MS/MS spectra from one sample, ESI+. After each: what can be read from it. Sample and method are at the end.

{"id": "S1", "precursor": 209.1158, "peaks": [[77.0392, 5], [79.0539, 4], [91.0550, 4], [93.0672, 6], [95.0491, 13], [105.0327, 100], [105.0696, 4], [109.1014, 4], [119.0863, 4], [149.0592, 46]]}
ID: Likely formula C12H16O3 ([M+H]+, ion C12H17O3+). This scan alone may not settle the call. tR 250 s.
Fragment ions: 149.0592 C9H9O2+ (C3H8O lost) | 119.0863 C9H11+ (C3H6O3 lost) | 105.0327 C7H5O+ | 95.0491 C6H7O+ | 91.0550 C7H7+ | 77.0392 C6H5+
Ranked candidates for C12H16O3 [M+H]+: 2-propoxyethyl benzoate, CCCOCCOC(=O)c1ccccc1, p=0.27 | 2-propan-2-yloxyethyl benzoate, CC(C)OCCOC(=O)c1ccccc1, p=0.07 | something else, p=0.66

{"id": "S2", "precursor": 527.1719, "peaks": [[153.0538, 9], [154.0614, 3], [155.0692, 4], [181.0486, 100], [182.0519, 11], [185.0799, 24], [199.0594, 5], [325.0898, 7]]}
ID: Tentatively COc1cc(C(=O)OCC2OC(Oc3cc(OC)c(OC)c(OC)c3)C(O)C(O)C2O)cc(OC)c1O or a related isomer (C24H30O13, [M+H]+). tR 223 s.
Fragment ions: 325.0898 C15H17O8+ | 199.0594 C9H11O5+ | 185.0799 C9H13O4+ | 181.0486 C9H9O4+ | 155.0692 C8H11O3+ | 153.0538 C8H9O3+
Ranked candidates for C24H30O13 [M+H]+: COc1cc(C(=O)OCC2OC(Oc3cc(OC)c(OC)c(OC)c3)C(O)C(O)C2O)cc(OC)c1O, p=0.12 | COc1cc(OC)c(OC2OC(COC(=O)c3cc(OC)c(O)c(OC)c3)C(O)C(O)C2O)c(OC)c1 (in silico), p=0.04 | something else, p=0.84

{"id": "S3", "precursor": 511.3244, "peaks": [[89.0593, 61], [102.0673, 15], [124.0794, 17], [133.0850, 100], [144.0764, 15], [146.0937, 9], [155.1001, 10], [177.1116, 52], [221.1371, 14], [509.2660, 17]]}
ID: Small ions: 89.0593 C4H9O2+. Possible markers: 89.0593 (polyethylene glycol unit). Formula: undetermined. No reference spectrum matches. tR 233 s.

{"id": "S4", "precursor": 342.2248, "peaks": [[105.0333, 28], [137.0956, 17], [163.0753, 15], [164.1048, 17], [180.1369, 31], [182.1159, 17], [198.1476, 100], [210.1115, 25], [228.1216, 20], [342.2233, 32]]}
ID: Formula candidates: C18H32NO5+ 0.26. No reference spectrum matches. tR 245 s.

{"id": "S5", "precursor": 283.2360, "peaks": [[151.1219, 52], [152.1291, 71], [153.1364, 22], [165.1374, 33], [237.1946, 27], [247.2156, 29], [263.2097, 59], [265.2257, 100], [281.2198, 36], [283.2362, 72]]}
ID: Neutral losses: H2O to 265.2257, 2 H2O to 247.2156, C2H6O to 237.1946. Formula: undetermined. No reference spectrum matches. tR 256 s.

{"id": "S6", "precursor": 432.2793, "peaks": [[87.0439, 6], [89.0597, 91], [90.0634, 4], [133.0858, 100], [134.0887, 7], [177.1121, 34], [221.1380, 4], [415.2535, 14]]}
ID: Likely Nonaethylene glycol, OCCOCCOCCOCCOCCOCCOCCOCCOCCO (C18H38O10, [M+NH4]+). Class: Organooxygen compounds. tR 179 s.
Fragment ions: 415.2535 C18H39O10+ (NH3 lost) | 221.1380 C10H21O5+ (*CCOCCOCCOCCOCCO) | 177.1121 C8H17O4+ (*CCOCCOCCOCCO) | 133.0858 C6H13O3+ (*CCOCCOCCO) | 89.0597 C4H9O2+ (*CCOCCO) | 87.0439 C4H7O2+
Ranked candidates for C18H38O10 [M+NH4]+: Nonaethylene glycol, OCCOCCOCCOCCOCCOCCOCCOCCOCCO, p=0.88 | something else, p=0.12

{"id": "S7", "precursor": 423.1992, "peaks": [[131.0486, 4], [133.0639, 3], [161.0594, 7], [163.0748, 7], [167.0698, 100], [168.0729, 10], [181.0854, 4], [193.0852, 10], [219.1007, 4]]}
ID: Tentatively 5,5'-Dimethoxysecoisolariciresinol, COc1cc(CC(CO)C(CO)Cc2cc(OC)c(O)c(OC)c2)cc(OC)c1O (C22H30O8, [M+H]+). tR 207 s.
Fragment ions: 193.0852 C11H13O3+ | 167.0698 C9H11O3+ | 163.0748 C10H11O2+ | 161.0594 C10H9O2+
Ranked candidates for C22H30O8 [M+H]+: 5,5'-Dimethoxysecoisolariciresinol, COc1cc(CC(CO)C(CO)Cc2cc(OC)c(O)c(OC)c2)cc(OC)c1O, p=0.55 | COc1cc(CC(O)C(O)CC(O)CCc2cc(OC)c(O)c(OC)c2)ccc1O, p=0.04 | something else, p=0.41

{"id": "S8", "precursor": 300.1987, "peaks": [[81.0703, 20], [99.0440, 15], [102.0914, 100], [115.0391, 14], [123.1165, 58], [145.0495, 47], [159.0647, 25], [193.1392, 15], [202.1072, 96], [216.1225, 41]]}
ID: Reads as magnesium adduct ion (MgC12H31NO4Na+). tR 178 s.

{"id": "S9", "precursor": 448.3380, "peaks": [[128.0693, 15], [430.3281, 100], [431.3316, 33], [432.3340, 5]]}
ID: The ion is C27H46NO4+. This scan alone may not settle the call. tR 248 s.
Fragment ions: 430.3281 C27H44NO3+ (H2O lost) | 128.0693 C6H10NO2+

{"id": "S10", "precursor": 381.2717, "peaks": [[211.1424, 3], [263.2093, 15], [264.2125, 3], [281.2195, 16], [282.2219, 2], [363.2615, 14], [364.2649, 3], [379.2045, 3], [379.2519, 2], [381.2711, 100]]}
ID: Neutral losses: H2O to 363.2615. Formula candidates: C19H38N2NaO4+ 0.11. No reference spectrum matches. tR 257 s.

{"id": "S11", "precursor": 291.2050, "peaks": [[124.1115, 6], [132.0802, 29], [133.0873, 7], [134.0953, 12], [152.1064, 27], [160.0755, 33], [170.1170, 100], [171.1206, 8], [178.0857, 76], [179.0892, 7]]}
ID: Tentative composition C17H27N2O2+. This scan alone may not settle the call. tR 213 s.
Fragment ions: 178.0857 C10H12NO2+ | 170.1170 C9H16NO2+ | 160.0755 C10H10NO+ | 152.1064 C9H14NO+ | 134.0953 C9H12N+ | 132.0802 C9H10N+ | 124.1115 C8H14N+

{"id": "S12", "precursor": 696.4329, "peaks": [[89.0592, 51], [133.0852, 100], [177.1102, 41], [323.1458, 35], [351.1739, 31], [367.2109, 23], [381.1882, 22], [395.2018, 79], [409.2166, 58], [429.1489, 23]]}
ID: Likely HO-PEG15-OH, OCCOCCOCCOCCOCCOCCOCCOCCOCCOCCOCCOCCOCCOCCOCCO or a close isomer (C30H62O16, [M+NH4]+). This scan alone may not settle the call. tR 214 s.
Fragment ions: 367.2109 C20H31O6+ | 351.1739 C26H23O+ | 133.0852 C6H13O3+ | 89.0592 C4H9O2+
Ranked candidates for C30H62O16 [M+NH4]+: HO-PEG15-OH, OCCOCCOCCOCCOCCOCCOCCOCCOCCOCCOCCOCCOCCOCCOCCO, p=0.31 | something else, p=0.69

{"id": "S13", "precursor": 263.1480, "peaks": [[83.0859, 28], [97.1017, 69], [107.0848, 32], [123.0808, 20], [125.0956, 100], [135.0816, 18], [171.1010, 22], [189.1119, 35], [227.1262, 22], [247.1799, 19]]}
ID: Likely the lipid MG 9:1;O2 (C12H22O6, [M+H]+). tR 207 s.
Fragment ions: 227.1262 C12H19O4+ (2 H2O lost) | 189.1119 C9H17O4+ (C3H6O2 lost) | 171.1010 C9H15O3+ (C3H8O3 lost) | 135.0816 C9H11O+ | 125.0956 C8H13O+ | 123.0808 C8H11O+ | 107.0848 C8H11+ | 97.1017 C7H13+ | 83.0859 C6H11+

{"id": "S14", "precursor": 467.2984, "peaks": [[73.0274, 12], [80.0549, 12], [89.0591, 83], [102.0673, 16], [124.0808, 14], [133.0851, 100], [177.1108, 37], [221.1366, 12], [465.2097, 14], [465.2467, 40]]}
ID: Small ions: 89.0591 C4H9O2+, 73.0274 C3H5O2+. Possible markers: 89.0591 (polyethylene glycol unit). Formula: undetermined. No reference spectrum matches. tR 228 s.

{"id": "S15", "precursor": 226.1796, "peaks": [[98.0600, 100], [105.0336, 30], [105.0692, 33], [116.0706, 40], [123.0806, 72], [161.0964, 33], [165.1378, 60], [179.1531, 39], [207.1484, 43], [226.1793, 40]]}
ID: Likely formula C13H23NO2 ([M+H]+, ion C13H24NO2+). This scan alone may not settle the call. tR 191 s.
Fragment ions: 226.1793 C13H24NO2+ precursor | 123.0806 C8H11O+ | 116.0706 C5H10NO2+ | 105.0692 C8H9+ | 105.0336 C7H5O+ | 98.0600 C5H8NO+
Ranked candidates for C13H23NO2 [M+H]+: CC(C)(C)C1=CCN(CCCC(=O)O)CC1 (in silico), p=0.10 | something else, p=0.90

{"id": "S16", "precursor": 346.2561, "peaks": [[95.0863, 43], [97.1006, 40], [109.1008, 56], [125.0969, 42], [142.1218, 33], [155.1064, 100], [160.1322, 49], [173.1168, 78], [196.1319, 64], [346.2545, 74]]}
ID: Small ions: 97.1006 C7H13+, 95.0863 C7H11+. Formula: undetermined. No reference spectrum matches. tR 243 s.

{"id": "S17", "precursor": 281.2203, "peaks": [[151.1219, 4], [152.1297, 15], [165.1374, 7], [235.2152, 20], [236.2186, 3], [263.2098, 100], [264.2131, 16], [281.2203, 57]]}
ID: Tentative composition C16H29N2O2+. tR 246 s.
Fragment ions: 281.2203 C16H29N2O2+ precursor | 263.2098 C16H27N2O+ (H2O lost) | 235.2152 C15H27N2+ (CH2O2 lost) | 165.1374 C10H17N2+

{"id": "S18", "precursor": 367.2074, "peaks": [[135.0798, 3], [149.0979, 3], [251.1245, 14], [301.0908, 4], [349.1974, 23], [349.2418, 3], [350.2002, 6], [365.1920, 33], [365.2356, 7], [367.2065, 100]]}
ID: Neutral losses: H2O to 349.1974. Formula candidates: C15H31N2O8+ 0.41. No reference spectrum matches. tR 226 s.

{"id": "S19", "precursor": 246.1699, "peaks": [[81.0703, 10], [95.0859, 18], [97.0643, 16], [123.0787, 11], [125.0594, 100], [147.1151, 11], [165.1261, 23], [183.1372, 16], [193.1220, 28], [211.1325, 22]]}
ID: Likely formula C12H20O4 ([M+NH4]+, ion C12H24NO4+). This scan alone may not settle the call. tR 193 s.
Fragment ions: 211.1325 C12H19O3+ (H2O + NH3 lost) | 193.1220 C12H17O2+ (2 H2O + NH3 lost) | 183.1372 C11H19O2+ (CH5NO2 lost) | 165.1261 C11H17O+ (CH7NO3 lost) | 125.0594 C7H9O2+ | 97.0643 C6H9O+ | 95.0859 C7H11+ | 81.0703 C6H9+

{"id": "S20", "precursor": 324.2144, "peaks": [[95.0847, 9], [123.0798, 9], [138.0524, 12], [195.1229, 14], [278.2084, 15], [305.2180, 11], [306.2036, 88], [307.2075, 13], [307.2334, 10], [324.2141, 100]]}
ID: Likely formula C18H29NO4 ([M+H]+, ion C18H30NO4+). This scan alone may not settle the call. tR 256 s.
Fragment ions: 324.2141 C18H30NO4+ precursor | 306.2036 C18H28NO3+ (H2O lost) | 123.0798 C8H11O+ | 95.0847 C7H11+

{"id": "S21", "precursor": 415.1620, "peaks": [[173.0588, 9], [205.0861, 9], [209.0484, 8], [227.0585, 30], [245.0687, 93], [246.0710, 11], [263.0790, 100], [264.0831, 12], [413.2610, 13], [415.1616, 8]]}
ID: Formula candidates: C20H23N4O6+ 0.11. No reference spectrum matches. tR 211 s.

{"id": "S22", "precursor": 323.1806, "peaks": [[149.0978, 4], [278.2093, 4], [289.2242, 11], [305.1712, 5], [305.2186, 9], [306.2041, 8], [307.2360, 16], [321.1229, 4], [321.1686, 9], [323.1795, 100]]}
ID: Tentative composition C16H28NaO5+. This scan alone may not settle the call. tR 245 s.

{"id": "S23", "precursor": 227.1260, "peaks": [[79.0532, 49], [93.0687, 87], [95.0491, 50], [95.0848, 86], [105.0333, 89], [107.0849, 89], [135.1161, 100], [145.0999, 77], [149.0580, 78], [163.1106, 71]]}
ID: Likely formula C12H18O4 ([M+H]+, ion C12H19O4+). This scan alone may not settle the call. tR 249 s.
Fragment ions: 163.1106 C11H15O+ (CH2O2 + H2O lost) | 145.0999 C11H13+ (CH6O4 lost) | 135.1161 C10H15+ (C2H4O4 lost) | 107.0849 C8H11+ | 105.0333 C7H5O+ | 95.0848 C7H11+ | 95.0491 C6H7O+ | 93.0687 C7H9+ | 79.0532 C6H7+

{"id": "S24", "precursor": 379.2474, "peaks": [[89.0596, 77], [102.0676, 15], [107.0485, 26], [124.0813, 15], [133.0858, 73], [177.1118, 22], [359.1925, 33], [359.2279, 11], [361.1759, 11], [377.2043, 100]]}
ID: Tentative composition C22H35O5+. tR 216 s.
Fragment ions: 107.0485 C7H7O+

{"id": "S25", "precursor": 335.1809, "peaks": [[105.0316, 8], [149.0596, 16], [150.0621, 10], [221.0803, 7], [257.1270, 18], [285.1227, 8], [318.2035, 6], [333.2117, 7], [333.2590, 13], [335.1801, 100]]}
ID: Formula: undetermined. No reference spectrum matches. tR 230 s.

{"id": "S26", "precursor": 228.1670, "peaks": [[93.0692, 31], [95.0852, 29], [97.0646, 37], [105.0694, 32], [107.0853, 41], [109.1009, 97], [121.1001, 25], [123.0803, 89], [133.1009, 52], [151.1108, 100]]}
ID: Formula: undetermined. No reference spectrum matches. tR 200 s.

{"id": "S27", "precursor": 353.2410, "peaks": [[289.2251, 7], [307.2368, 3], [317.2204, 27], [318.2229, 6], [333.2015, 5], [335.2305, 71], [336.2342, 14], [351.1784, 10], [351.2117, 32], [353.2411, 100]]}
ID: Likely formula C19H32N2O4 ([M+H]+, ion C19H33N2O4+). tR 229 s.
Fragment ions: 353.2411 C19H33N2O4+ precursor | 335.2305 C19H31N2O3+ (H2O lost) | 317.2204 C19H29N2O2+ (2 H2O lost) | 307.2368 C18H31N2O2+ (CH2O2 lost)

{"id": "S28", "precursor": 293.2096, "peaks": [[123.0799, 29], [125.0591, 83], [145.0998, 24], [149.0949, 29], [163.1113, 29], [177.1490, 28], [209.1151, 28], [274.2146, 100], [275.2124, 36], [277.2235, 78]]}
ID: Tentative composition C18H29O3+. This scan alone may not settle the call. tR 255 s.

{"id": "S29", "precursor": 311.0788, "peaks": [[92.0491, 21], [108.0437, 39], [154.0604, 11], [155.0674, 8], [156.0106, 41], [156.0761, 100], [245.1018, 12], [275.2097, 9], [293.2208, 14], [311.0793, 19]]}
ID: Likely Sulfadimethoxine, COc1cc(NS(=O)(=O)c2ccc(N)cc2)nc(OC)n1 (C12H14N4O4S, [M+H]+). Class: Benzene and substituted derivatives. tR 233 s.
Fragment ions: 311.0793 C12H15N4O4S+ precursor | 245.1018 C12H13N4O2+ (H2O2S lost) | 156.0761 C6H10N3O2+ (*Nc1cc(OC)nc(OC)n1) | 156.0106 C6H6NO2S+ (*S(=O)(=O)c1ccc(N)cc1) | 154.0604 C6H8N3O2+ (*Nc1cc(OC)nc(OC)n1) | 108.0437 C6H6NO+ | 92.0491 C6H6N+ (*c1ccc(N)cc1)
Ranked candidates for C12H14N4O4S [M+H]+: Sulfadimethoxine, COc1cc(NS(=O)(=O)c2ccc(N)cc2)nc(OC)n1, p=0.78 | sulphamoprine, COc1cc(OC)nc(NS(=O)(=O)c2ccc(N)cc2)n1, p=0.09 | Sulfadoxine, COc1ncnc(NS(=O)(=O)c2ccc(N)cc2)c1OC, p=0.05 | something else, p=0.08

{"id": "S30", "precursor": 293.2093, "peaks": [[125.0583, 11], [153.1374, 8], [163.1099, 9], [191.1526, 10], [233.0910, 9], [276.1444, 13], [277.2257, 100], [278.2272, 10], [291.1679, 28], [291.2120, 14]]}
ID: Tentative composition C18H29O3+. This scan alone may not settle the call. Much of the strong signal is not assigned to this ion. tR 256 s.

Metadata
Organism or sample type: Homo sapiens
MS platform: impact
Method: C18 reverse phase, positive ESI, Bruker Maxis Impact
Material: feces
Clinical group: healthy
Extract: methanol-water (1:1)
Study: SEED Grants - - Fecal
